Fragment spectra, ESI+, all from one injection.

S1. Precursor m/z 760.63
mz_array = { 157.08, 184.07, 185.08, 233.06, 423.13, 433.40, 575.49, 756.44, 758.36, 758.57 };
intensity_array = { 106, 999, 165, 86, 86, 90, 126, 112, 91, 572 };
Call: A weak lead: SM 37:2;O2, C42H83N2O6P, [M+NH4]+. Estimated probability 0.64. tR 8.6 min.

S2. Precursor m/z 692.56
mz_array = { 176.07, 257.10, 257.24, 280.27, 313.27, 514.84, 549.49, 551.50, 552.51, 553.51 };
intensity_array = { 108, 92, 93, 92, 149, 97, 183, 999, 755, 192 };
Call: A weak lead: PA O-35:1, C38H75O7P, [M+NH4]+. This scan alone may not settle the call. Estimated probability 0.50. tR 8.5 min.

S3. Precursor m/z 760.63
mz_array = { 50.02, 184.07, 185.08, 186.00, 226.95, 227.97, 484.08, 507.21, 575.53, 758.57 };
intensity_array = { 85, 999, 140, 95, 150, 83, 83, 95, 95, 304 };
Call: A weak lead: SM 37:2;O2, C42H83N2O6P, [M+NH4]+. Estimated probability 0.56. tR 9.8 min.

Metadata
Species: Pseudomonas
Instrument: maXis
Preparation in this study: Bacterial cultures extracted with ethyl acetate or methanol; LC-MS on a maXis qTOF.
Study design: Pseudomonas isolates from human cystic fibrosis lungs were cultured and extracted with ethyl acetate or methanol for metabolomics. Controls are solvent or medium blanks. The design compares extraction solvents across isolates.
Extract: methanol
Data set: Pseudomonas Isolates HumanLung CF
Accession: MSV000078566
